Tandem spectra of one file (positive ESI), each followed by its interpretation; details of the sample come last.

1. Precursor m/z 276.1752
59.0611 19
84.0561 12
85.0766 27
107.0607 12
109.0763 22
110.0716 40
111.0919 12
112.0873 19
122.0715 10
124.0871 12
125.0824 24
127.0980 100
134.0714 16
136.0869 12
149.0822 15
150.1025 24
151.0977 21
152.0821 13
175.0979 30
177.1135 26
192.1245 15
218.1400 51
By mass alone: 111.0919 C6H11N2+, 85.0766 C4H9N2+, 59.0611 C2H7N2+. It comes off at 12.0 min.

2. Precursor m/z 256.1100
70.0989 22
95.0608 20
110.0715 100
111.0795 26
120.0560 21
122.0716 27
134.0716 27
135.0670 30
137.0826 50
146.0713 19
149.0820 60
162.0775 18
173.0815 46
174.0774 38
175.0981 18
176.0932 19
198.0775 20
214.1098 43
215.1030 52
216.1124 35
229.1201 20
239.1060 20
Reads as inorganic or metal-containing ion. This scan alone may not settle the call. Confidence 0.78. It comes off at 12.0 min.

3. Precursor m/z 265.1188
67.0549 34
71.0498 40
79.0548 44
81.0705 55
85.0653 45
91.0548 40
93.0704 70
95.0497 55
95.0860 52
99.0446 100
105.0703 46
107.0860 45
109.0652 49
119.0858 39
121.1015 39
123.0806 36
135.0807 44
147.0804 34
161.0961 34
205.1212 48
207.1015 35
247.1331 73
Tentative composition C13H17N2O4+. This scan alone may not settle the call. Confidence 0.83. It comes off at 12.3 min.
Chance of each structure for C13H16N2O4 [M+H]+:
  Phenylacetylglutamine, NC(=O)CCC(NC(=O)Cc1ccccc1)C(=O)O, p=0.17
  not listed, p=0.83
Peaks:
  m/z 207.1015 C12H15O3+ (loss of CH2N2O)
  m/z 161.0961 C11H13O+
  m/z 147.0804 C10H11O+
  m/z 135.0807 C9H11O+
  m/z 123.0806 C8H11O+
  m/z 119.0858 C9H11+
  m/z 109.0652 C7H9O+
  m/z 107.0860 C8H11+
  m/z 105.0703 C8H9+
  m/z 99.0446 C5H7O2+
  m/z 95.0860 C7H11+
  m/z 95.0497 C6H7O+
  m/z 93.0704 C7H9+
  m/z 91.0548 C7H7+
  m/z 85.0653 C5H9O+
  m/z 81.0705 C6H9+
  m/z 79.0548 C6H7+
  m/z 71.0498 C4H7O+
  m/z 67.0549 C5H7+

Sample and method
Source given for the study: chemicals
MS platform: Q Exactive Plus
Study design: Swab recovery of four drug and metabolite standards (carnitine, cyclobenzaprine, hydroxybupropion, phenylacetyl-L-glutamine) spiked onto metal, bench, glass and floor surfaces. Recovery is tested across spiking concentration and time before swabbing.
Sample: time: 10080 min; dose: 50 uM; setting: Metal surface; material: phenylacetyl L-glutamine
Project: Swabbing Project Massive Documents data
